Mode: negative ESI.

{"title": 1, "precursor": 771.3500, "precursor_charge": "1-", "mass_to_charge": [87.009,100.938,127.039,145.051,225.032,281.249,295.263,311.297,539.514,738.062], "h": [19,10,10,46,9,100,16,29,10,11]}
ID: No formula scored well. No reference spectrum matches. tR 17.2 min. CE 30.

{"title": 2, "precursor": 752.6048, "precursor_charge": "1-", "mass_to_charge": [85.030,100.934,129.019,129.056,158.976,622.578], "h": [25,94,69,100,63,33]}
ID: Tentative composition C44H82NO8-. (p = 0.54) The spectrum may be mixed. tR 17.3 min. CE 30.
Assigned peaks: 85.030 = C4H5O2-; 129.019 = C5H5O4-; 129.056 = C6H9O3-; 622.578 = C39H76NO4-

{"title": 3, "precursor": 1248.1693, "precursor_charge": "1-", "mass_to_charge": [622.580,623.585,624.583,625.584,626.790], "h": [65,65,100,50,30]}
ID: Tentative composition C78H153N2O8-. What was isolated is the M+2 isotope of that ion. tR 17.3 min. CE 30.

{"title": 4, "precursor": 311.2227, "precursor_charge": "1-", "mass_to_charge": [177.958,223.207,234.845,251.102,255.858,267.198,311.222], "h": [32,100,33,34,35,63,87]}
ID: Tentative composition C18H31O4-. The spectrum may be mixed. tR 17.4 min. CE 30.

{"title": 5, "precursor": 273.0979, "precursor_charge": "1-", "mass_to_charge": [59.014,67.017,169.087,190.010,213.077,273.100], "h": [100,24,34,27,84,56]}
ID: Tentative composition C12H17O7-. (p = 0.89) The spectrum may be mixed. tR 17.5 min. CE 30.
Assigned peaks: 59.014 = C2H3O2-; 169.087 = C9H13O3-; 213.077 = C10H13O5- (loss of C2H4O2); 273.100 = C12H17O7- precursor

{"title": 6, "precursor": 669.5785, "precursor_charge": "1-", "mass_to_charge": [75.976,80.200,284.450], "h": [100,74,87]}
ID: Tentative composition C39H77N2O6-. Another ion of the same compound would help confirm this. Some main peaks are unassigned, so the spectrum may be mixed. tR 17.6 min. CE 30.

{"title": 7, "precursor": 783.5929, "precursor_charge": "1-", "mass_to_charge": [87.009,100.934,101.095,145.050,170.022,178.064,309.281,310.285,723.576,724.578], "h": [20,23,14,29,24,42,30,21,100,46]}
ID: No formula scored well. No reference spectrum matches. tR 17.6 min. CE 30.

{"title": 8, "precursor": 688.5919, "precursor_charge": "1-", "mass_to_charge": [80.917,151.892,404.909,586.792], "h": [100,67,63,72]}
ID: Likely inorganic or metal-containing ion. (p = 0.65). tR 17.7 min. CE 30.

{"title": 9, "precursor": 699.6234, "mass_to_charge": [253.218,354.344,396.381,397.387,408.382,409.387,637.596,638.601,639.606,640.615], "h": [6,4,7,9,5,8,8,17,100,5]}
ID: Candidate ion formulas, none certain: C41H83N2O6- (30% of fragment height). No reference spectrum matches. The spectrum may be mixed. tR 17.8 min. CE 30.

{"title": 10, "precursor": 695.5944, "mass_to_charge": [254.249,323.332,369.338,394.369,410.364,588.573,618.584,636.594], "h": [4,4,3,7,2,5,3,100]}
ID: Candidate ion formulas, none certain: C41H79N2O6- (92% of fragment height). Under C41H79N2O6-: peaks explained: 636.594 C40H78NO4-, 588.573 C39H74NO2-, 394.369 C25H48NO2-, 254.249 C16H32NO-. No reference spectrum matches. The spectrum may be mixed. tR 17.8 min. CE 30.

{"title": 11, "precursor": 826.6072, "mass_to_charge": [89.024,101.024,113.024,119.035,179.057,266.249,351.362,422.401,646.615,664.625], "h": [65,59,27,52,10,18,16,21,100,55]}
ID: No formula scored well. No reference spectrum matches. The spectrum may be mixed. tR 17.9 min. CE 30.

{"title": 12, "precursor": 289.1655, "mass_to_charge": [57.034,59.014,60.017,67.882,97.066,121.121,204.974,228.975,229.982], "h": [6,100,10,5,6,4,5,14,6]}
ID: Tentative composition C14H25O6-. Another ion of the same compound would help confirm this. (p = 0.81) The spectrum may be mixed. tR 18.1 min. CE 30.
Assigned peaks: 57.034 = C3H5O-; 59.014 = C2H3O2-; 97.066 = C6H9O-

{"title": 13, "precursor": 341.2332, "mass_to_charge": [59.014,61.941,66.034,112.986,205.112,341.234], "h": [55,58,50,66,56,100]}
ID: Tentative composition C19H33O5-. This scan alone may not settle the call. Some main peaks are unassigned, so the spectrum may be mixed. The spectrum may be mixed. tR 18.3 min. CE 30.

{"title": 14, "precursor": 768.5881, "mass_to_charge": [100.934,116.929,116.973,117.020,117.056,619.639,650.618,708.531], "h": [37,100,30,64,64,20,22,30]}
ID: No formula scored well. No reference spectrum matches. The spectrum may be mixed. tR 18.3 min. CE 30.

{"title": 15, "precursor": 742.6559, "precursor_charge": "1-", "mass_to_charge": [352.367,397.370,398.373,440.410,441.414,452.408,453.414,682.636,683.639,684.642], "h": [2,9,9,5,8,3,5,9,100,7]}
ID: Tentative composition C44H88NO7-. tR 18.4 min. CE 30.

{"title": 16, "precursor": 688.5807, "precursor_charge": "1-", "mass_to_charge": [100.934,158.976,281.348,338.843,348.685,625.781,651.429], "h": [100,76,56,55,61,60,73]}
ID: Likely inorganic or metal-containing ion. (p = 0.65). tR 18.4 min. CE 30.

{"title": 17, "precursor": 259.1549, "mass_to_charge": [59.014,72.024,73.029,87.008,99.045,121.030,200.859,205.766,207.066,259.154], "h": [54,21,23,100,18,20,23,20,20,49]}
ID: Tentative composition C13H23O5-. (p = 0.87) The spectrum may be mixed. tR 18.5 min. CE 30.
Assigned peaks: 59.014 = C2H3O2-; 73.029 = C3H5O2-; 87.008 = C3H3O3-; 99.045 = C5H7O2-; 121.030 = C7H5O2-; 259.154 = C13H23O5- precursor

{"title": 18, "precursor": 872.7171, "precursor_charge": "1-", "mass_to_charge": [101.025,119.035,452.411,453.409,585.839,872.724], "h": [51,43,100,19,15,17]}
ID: No formula scored well. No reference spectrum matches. tR 18.5 min. CE 30.

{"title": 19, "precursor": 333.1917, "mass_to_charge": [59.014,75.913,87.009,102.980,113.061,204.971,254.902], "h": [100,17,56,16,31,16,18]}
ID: Tentative composition C16H29O7-. This scan alone may not settle the call. (p = 0.71) The spectrum may be mixed. tR 18.5 min. CE 30.
Assigned peaks: 59.014 = C2H3O2-; 87.009 = C3H3O3-; 113.061 = C6H9O2-

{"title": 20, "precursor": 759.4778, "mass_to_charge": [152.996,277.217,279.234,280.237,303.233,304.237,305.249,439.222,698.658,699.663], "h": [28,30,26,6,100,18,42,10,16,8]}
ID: No formula scored well. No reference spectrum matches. The spectrum may be mixed. tR 18.9 min. CE 30.

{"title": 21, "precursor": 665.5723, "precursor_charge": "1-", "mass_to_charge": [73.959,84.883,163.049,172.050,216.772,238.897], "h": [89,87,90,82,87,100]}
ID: Likely inorganic or metal-containing ion. (p = 0.65). tR 19.1 min. CE 30.

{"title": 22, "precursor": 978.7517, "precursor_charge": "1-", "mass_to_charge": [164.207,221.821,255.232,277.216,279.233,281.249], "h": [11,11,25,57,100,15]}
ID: Tentative composition C57H105NO9P-. (p = 0.69). tR 19.1 min. CE 30.
Assigned peaks: 255.232 = C16H31O2-; 277.216 = C18H29O2-; 279.233 = C18H31O2-; 281.249 = C18H33O2-

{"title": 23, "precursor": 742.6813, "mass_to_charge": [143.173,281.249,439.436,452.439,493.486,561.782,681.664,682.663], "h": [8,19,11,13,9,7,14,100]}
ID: Candidate ion formulas, none certain: C47H88N3O3- (62% of fragment height). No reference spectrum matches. The spectrum may be mixed. tR 19.2 min. CE 30.

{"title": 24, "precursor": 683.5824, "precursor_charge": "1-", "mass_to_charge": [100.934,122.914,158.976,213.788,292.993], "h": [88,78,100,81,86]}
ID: Likely inorganic or metal-containing ion. (p = 0.65). tR 19.2 min. CE 30.

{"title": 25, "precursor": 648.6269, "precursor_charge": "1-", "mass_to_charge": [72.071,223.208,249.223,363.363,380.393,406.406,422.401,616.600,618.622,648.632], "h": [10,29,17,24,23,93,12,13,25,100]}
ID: [M-H]- of Cer 42:1;O2, C42H83NO3. tR 19.2 min. CE 30.

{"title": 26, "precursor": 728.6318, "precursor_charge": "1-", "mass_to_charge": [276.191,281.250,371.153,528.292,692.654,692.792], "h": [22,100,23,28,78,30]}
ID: The ion is C44H87ClNO4-. Another ion of the same compound would help confirm this. tR 19.4 min. CE 30.

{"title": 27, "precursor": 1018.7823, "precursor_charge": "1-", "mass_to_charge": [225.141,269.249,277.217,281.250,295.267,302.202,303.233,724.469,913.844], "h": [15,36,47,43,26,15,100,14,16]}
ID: C58H110NNaO9P-; most likely C58H112NO9P as [M+Na-2H]-. No structure assigned. Another ion of the same compound would help confirm this. (p = 0.73). tR 19.5 min. CE 30.
Assigned peaks: 269.249 = C17H33O2-; 277.217 = C18H29O2-; 303.233 = C20H31O2-

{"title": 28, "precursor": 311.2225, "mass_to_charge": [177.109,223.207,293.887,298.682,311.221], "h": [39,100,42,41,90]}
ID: Tentative composition C18H31O4-. The spectrum may be mixed. tR 19.6 min. CE 30.

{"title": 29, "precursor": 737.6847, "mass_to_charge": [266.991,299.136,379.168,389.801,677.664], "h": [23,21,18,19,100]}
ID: The ion is C46H90NO5-. What was isolated is the M+1 isotope of that ion. The spectrum may be mixed. tR 19.8 min. CE 30.

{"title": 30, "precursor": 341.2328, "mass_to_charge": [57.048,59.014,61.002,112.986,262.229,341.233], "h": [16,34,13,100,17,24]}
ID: Tentative composition C19H33O5-. Some main peaks are unassigned, so the spectrum may be mixed. The spectrum may be mixed. tR 19.9 min. CE 30.

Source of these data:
Mass spectrometer: Thermo Orbitrap ID-X Tribrid
Method: negative mode lipidomics, C18
Run type: pooled QC
Sample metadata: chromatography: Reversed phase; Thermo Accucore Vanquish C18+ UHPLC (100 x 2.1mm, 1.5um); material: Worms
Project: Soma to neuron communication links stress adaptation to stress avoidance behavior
